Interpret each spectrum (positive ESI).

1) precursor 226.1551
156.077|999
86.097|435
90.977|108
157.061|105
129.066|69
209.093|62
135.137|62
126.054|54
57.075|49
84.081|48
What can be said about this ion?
Best ion formula, uncertain: C11H20N3O2+. Another ion of the same compound would help confirm this. Eluted at 2.6 min.
Assigned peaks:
  84.081 C5H10N+ loss of C6H10N2O2
  86.097 C5H12N+ loss of C6H8N2O2
  126.054 C6H8NO2+ loss of C5H12N2
  129.066 C5H9N2O2+ loss of C6H11N
  156.077 C6H10N3O2+ loss of C5H10

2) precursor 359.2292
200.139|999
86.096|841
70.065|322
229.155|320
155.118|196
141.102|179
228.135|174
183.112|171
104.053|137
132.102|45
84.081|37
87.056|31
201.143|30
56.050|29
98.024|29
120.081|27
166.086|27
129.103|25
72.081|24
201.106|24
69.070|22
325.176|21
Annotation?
Tentatively Asn-Ile-Leu, CCC(C)C(NC(=O)C(N)CC(N)=O)C(=O)NC(CC(C)C)C(=O)O or a related isomer (C16H30N4O5, [M+H]+). Likely class: Polypeptides. Eluted at 2.6 min.
Assigned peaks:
  70.065 C4H8N+
  86.096 C5H12N+
  132.102 C6H14NO2+
  141.102 C7H13N2O+
  155.118 C8H15N2O+
  183.112 C9H15N2O2+ loss of C7H16N2O3
  200.139 C9H18N3O2+ loss of C7H13NO3
  228.135 C10H18N3O3+ loss of C6H13NO2
  229.155 C11H21N2O3+ loss of C5H10N2O2

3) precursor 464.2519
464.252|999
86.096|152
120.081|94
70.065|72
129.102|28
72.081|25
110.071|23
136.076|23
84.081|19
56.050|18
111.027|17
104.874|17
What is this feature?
C25H35N3NaO4+; most likely C25H35N3O4 as [M+Na]+. No structure assigned. Likely class: Phenols. Another ion of the same compound would help confirm this. Eluted at 2.8 min.
Assigned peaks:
  56.050 C3H6N+
  70.065 C4H8N+
  72.081 C4H10N+
  84.081 C5H10N+
  86.096 C5H12N+
  110.071 C5H8N3+
  120.081 C8H10N+
  129.102 C6H13N2O+
  136.076 C8H10NO+
  464.252 C25H35N3NaO4+ (precursor)

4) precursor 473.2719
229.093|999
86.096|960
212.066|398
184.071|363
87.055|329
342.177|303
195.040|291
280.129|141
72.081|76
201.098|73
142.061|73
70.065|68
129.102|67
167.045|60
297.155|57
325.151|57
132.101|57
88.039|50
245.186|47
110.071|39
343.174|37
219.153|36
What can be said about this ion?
Fragments with one fitting formula: 142.061 C5H8N3O2+, 129.102 C6H13N2O+, 87.055 C3H7N2O+, 86.096 C5H12N+, 72.081 C4H10N+, 70.065 C4H8N+. Eluted at 2.6 min.

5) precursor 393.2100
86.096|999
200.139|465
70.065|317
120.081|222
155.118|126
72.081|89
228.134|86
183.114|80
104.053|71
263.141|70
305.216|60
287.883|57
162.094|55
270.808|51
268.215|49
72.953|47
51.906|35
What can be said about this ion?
Fragments with one fitting formula: 155.118 C8H15N2O+, 120.081 C8H10N+, 86.096 C5H12N+, 72.081 C4H10N+, 70.065 C4H8N+. Eluted at 2.9 min.

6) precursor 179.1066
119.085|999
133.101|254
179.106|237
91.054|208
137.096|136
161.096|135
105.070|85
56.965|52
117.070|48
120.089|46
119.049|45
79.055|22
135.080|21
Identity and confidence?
C11H15O2+; most likely C11H14O2 as [M+H]+. No structure assigned. Eluted at 2.7 min.
Assigned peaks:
  91.054 C7H7+ loss of C4H8O2
  105.070 C8H9+ loss of C3H6O2
  117.070 C9H9+ loss of C2H6O2
  119.049 C8H7O+ loss of C3H8O
  119.085 C9H11+ loss of C2H4O2
  133.101 C10H13+ loss of CH2O2
  137.096 C9H13O+ loss of C2H2O
  161.096 C11H13O+ loss of H2O
  179.106 C11H15O2+ (precursor)

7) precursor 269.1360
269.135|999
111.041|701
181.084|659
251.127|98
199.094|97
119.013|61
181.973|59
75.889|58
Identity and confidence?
Best ion formula, uncertain: C12H22NaO5+. Eluted at 2.9 min.
Assigned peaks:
  111.041 C4H8NaO2+ loss of C8H14O3
  181.084 C8H14NaO3+ loss of C4H8O2
  199.094 C8H16NaO4+ loss of C4H6O
  269.135 C12H22NaO5+ (precursor)

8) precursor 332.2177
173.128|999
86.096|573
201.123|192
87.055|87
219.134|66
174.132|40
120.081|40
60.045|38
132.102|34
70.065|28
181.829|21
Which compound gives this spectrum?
Tentatively Ser-Ile-Leu, CCC(C)C(NC(=O)C(N)CO)C(=O)NC(CC(C)C)C(=O)O or a related isomer (C15H29N3O5, [M+H]+). Likely class: Carboxylic acids and derivatives. Eluted at 2.7 min.
Ranked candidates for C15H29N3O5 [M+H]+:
  Ser-Ile-Ile, CCC(C)C(NC(=O)C(NC(=O)C(N)CO)C(C)CC)C(=O)O (0.16)
  Ser-Ile-Leu, CCC(C)C(NC(=O)C(N)CO)C(=O)NC(CC(C)C)C(=O)O (0.10)
  Ser-Leu-Leu, CC(C)CC(NC(=O)C(CC(C)C)NC(=O)C(N)CO)C(=O)O (0.04)
  Ser-Leu-Ile, CCC(C)C(NC(=O)C(CC(C)C)NC(=O)C(N)CO)C(=O)O (0.04)
  not listed (0.66)
Assigned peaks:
  86.096 C5H12N+
  87.055 C3H7N2O+
  173.128 C8H17N2O2+ loss of C7H13NO3
  201.123 C9H17N2O3+ loss of C6H13NO2
  219.134 C9H19N2O4+ loss of C6H11NO

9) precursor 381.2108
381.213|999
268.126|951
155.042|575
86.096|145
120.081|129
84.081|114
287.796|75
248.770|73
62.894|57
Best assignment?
C16H30N4NaO5+; most likely C16H30N4O5 as [M+Na]+. No structure assigned. Eluted at 2.6 min.
Assigned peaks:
  84.081 C5H10N+
  86.096 C5H12N+
  120.081 C8H10N+
  155.042 C4H8N2NaO3+
  268.126 C10H19N3NaO4+ loss of C6H11NO
  381.213 C16H30N4NaO5+ (precursor)

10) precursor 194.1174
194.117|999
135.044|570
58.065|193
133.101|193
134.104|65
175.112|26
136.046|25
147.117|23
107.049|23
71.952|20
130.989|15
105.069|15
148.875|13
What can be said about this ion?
[M]+ of C11H16NO2; best candidate, uncertain: (4-carboxyphenyl)methyl-trimethylazanium, C[N+](C)(C)Cc1ccc(C(=O)O)cc1. Eluted at 2.6 min.
Ranked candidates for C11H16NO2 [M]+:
  (4-carboxyphenyl)methyl-trimethylazanium, C[N+](C)(C)Cc1ccc(C(=O)O)cc1 (0.55)
  (3-carboxyphenyl)methyl-trimethylazanium, C[N+](C)(C)Cc1cccc(C(=O)O)c1 (0.06)
  not listed (0.39)
Assigned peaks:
  58.065 C3H8N+ loss of C8H8O2
  107.049 C7H7O+ loss of C4H9NO
  133.101 C10H13+ loss of CH3NO2
  135.044 C8H7O2+ loss of C3H9N
  194.117 C11H16NO2+ (precursor)

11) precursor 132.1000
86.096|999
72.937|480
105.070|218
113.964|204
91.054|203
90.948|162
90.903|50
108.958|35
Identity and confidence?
C6H14NO2+; most likely C6H13NO2 as [M+H]+. No structure assigned. Much of the strong signal is not assigned to this ion. Eluted at 2.7 min.

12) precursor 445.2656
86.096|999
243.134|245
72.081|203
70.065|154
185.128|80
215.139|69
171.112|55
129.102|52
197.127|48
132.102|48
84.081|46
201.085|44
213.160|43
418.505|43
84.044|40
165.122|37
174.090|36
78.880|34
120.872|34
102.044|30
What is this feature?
C20H37N4O7+; most likely C20H36N4O7 as [M+H]+. No structure assigned. Eluted at 2.6 min.
Assigned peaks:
  70.065 C4H8N+
  72.081 C4H10N+
  84.081 C5H10N+
  86.096 C5H12N+
  129.102 C6H13N2O+
  132.102 C6H14NO2+
  171.112 C8H15N2O2+
  185.128 C9H17N2O2+
  197.127 C10H17N2O2+
  213.160 C11H21N2O2+
  215.139 C10H19N2O3+
  243.134 C11H19N2O4+

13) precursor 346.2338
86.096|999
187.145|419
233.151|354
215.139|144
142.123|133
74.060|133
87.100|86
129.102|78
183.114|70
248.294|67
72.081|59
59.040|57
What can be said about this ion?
Tentatively Thr-Leu-Ile, CCC(C)C(NC(=O)C(CC(C)C)NC(=O)C(N)C(C)O)C(=O)O or a related isomer (C16H31N3O5, [M+H]+). Eluted at 2.8 min.
Ranked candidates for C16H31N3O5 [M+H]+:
  Thr-Ile-Ile, CCC(C)C(NC(=O)C(NC(=O)C(N)C(C)O)C(C)CC)C(=O)O (0.13)
  Thr-Ile-Leu, CCC(C)C(NC(=O)C(N)C(C)O)C(=O)NC(CC(C)C)C(=O)O (0.07)
  Thr-Leu-Ile, CCC(C)C(NC(=O)C(CC(C)C)NC(=O)C(N)C(C)O)C(=O)O (0.05)
  not listed (0.75)
Assigned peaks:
  72.081 C4H10N+
  74.060 C3H8NO+
  86.096 C5H12N+
  129.102 C6H13N2O+
  142.123 C8H16NO+
  187.145 C9H19N2O2+ loss of C7H13NO3
  215.139 C10H19N2O3+ loss of C6H13NO2
  233.151 C10H21N2O4+ loss of C6H11NO

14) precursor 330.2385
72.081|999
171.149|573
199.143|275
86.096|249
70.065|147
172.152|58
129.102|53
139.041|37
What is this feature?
C16H32N3O4+; most likely C16H31N3O4 as [M+H]+. No structure assigned. Eluted at 2.5 min.
Ranked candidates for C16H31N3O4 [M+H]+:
  Val-Val-Leu, CC(C)CC(NC(=O)C(NC(=O)C(N)C(C)C)C(C)C)C(=O)O (0.29)
  Val-Val-Ile, CCC(C)C(NC(=O)C(NC(=O)C(N)C(C)C)C(C)C)C(=O)O (0.18)
  not listed (0.53)
Assigned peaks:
  70.065 C4H8N+
  72.081 C4H10N+
  86.096 C5H12N+
  129.102 C6H13N2O+
  171.149 C9H19N2O+ loss of C7H13NO3
  199.143 C10H19N2O2+ loss of C6H13NO2

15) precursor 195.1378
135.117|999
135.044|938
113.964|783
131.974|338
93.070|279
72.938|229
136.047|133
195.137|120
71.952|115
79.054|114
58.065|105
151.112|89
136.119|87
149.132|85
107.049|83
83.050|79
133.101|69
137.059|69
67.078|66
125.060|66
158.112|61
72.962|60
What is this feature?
C12H19O2+; most likely C12H18O2 as [M+H]+. No structure assigned. Eluted at 2.7 min.

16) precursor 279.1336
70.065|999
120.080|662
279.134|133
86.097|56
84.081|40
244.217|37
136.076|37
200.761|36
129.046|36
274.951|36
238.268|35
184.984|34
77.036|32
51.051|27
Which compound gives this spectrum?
Tentatively prolyltyrosine, O=C(O)C(Cc1ccc(O)cc1)NC(=O)C1CCCN1 or a related isomer (C14H18N2O4, [M+H]+). Likely class: Carboxylic acids and derivatives. Eluted at 2.7 min.
Ranked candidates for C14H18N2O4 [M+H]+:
  prolyltyrosine, O=C(O)C(Cc1ccc(O)cc1)NC(=O)C1CCCN1 (0.37)
  not listed (0.63)
Assigned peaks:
  70.065 C4H8N+
  84.081 C5H10N+ loss of C9H9NO4
  86.097 C5H12N+ loss of C9H7NO4
  120.080 C8H10N+ loss of C6H9NO4
  279.134 C14H19N2O4+ (precursor)

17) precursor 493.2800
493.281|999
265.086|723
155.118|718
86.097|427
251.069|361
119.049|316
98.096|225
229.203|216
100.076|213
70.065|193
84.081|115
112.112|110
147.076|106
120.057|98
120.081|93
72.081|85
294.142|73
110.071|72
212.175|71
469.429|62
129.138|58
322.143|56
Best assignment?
Tentatively O=C1C2c3cc(ccc3OC2c2ccc(O)cc2)C2CC(O)=NCCCN1CCCCNCCCN2 or a related isomer (C28H36N4O4, [M+H]+). Likely class: 2-arylbenzofuran flavonoids. Eluted at 2.7 min.
Ranked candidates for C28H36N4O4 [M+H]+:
  O=C1C2c3cc(ccc3OC2c2ccc(O)cc2)C2CC(O)=NCCCN1CCCCNCCCN2 (0.37)
  O=C1CC2NCCCCNCCCN(CCCN1)C(=O)C1c3cc2ccc3OC1c1ccc(O)cc1 (0.08)
  O=C1CC2NCCCNCCCCN(CCCN1)C(=O)C=Cc1ccc(O)c(c1)Oc1ccc2cc1 (0.08)
  O=C1CC2NCCCNCCCCN(CCCN1)C(=O)C1c3c(cccc32)OC1c1ccc(O)cc1 (0.06)
  not listed (0.41)
Assigned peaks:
  70.065 C4H8N+
  72.081 C4H10N+
  84.081 C5H10N+
  86.097 C5H12N+
  98.096 C6H12N+
  100.076 C5H10NO+
  110.071 C5H8N3+
  112.112 C7H14N+
  119.049 C8H7O+
  120.057 C8H8O+•
  120.081 C8H10N+
  129.138 C7H17N2+
  147.076 C5H11N2O3+
  155.118 C8H15N2O+
  212.175 C11H22N3O+
  229.203 C11H25N4O+
  251.069 C14H9N3O2+•
  265.086 C17H13O3+
  322.143 C20H20NO3+ loss of C8H17N3O
  493.281 C28H37N4O4+ (precursor)

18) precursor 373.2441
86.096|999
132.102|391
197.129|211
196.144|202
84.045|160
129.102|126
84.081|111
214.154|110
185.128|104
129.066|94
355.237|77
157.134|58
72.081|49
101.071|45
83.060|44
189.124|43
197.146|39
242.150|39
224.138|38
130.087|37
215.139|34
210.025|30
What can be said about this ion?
Tentatively Gln-Leu-Ile, CCC(C)C(NC(=O)C(CC(C)C)NC(=O)C(N)CCC(N)=O)C(=O)O or a related isomer (C17H32N4O5, [M+H]+). Eluted at 2.7 min.
Ranked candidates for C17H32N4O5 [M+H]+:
  Gln-Ile-Leu, CCC(C)C(NC(=O)C(N)CCC(N)=O)C(=O)NC(CC(C)C)C(=O)O (0.08)
  Gln-Leu-Ile, CCC(C)C(NC(=O)C(CC(C)C)NC(=O)C(N)CCC(N)=O)C(=O)O (0.05)
  Gln-Leu-Leu, CC(C)CC(NC(=O)C(CC(C)C)NC(=O)C(N)CCC(N)=O)C(=O)O (0.05)
  not listed (0.82)
Assigned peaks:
  72.081 C4H10N+
  83.060 C4H7N2+
  84.045 C4H6NO+
  84.081 C5H10N+
  86.096 C5H12N+
  101.071 C4H9N2O+
  129.066 C5H9N2O2+
  129.102 C6H13N2O+
  132.102 C6H14NO2+
  157.134 C8H17N2O+
  185.128 C9H17N2O2+ loss of C8H16N2O3
  189.124 C8H17N2O3+ loss of C9H16N2O2
  196.144 C10H18N3O+ loss of C7H15NO4
  197.129 C10H17N2O2+ loss of C7H16N2O3
  214.154 C10H20N3O2+ loss of C7H13NO3

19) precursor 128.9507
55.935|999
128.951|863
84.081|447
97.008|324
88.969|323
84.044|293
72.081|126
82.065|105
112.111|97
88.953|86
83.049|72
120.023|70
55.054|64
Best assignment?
Reads as inorganic or metal-containing ion. Eluted at 2.8 min.

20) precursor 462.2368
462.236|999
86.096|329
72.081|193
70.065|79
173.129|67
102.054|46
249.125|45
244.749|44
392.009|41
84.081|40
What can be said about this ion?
C25H33N3NaO4+; most likely C25H33N3O4 as [M+Na]+. No structure assigned. Another ion of the same compound would help confirm this. Eluted at 2.9 min.
Assigned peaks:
  70.065 C4H8N+
  72.081 C4H10N+
  84.081 C5H10N+
  86.096 C5H12N+
  102.054 C4H8NO2+
  173.129 C8H17N2O2+
  249.125 C16H18NaO+
  462.236 C25H33N3NaO4+ (precursor)

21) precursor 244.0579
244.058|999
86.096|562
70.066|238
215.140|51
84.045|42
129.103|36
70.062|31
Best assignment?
Candidate ion formulas, none certain: C6H15NO7P+ (score 0.64, explains 71%). Assuming C6H15NO7P+: main product ions: 86.096 C5H12N+, 84.045 C4H6NO+, 70.066 C4H8N+. Eluted at 2.7 min.

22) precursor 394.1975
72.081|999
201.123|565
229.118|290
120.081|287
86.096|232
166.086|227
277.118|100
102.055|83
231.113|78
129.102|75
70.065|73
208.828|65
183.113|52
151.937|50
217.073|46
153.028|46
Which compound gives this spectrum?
Tentatively Val-Glu-Phe, CC(C)C(N)C(=O)NC(CCC(=O)O)C(=O)NC(Cc1ccccc1)C(=O)O or a related isomer (C19H27N3O6, [M+H]+). Likely class: Carboxylic acids and derivatives. Eluted at 2.6 min.
Ranked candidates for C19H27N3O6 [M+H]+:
  Val-Glu-Phe, CC(C)C(N)C(=O)NC(CCC(=O)O)C(=O)NC(Cc1ccccc1)C(=O)O (0.70)
  not listed (0.30)
Assigned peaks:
  70.065 C4H8N+
  72.081 C4H10N+
  86.096 C5H12N+
  102.055 C4H8NO2+
  120.081 C8H10N+
  129.102 C6H13N2O+
  166.086 C9H12NO2+
  183.113 C9H15N2O2+
  201.123 C9H17N2O3+ loss of C10H11NO3
  229.118 C10H17N2O4+ loss of C9H11NO2
  231.113 C13H15N2O2+ loss of C6H13NO4
  277.118 C14H17N2O4+ loss of C5H11NO2

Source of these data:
Source: Rattus norvegicus
MS platform: Q Exactive
Preparation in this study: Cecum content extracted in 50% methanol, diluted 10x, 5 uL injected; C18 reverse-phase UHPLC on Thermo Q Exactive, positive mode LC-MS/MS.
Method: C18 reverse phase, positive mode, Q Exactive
Extract: 50% MeOH
Material: cecum
Setting: site NY
Study: CMI - SEED - Cecum Metabolomics
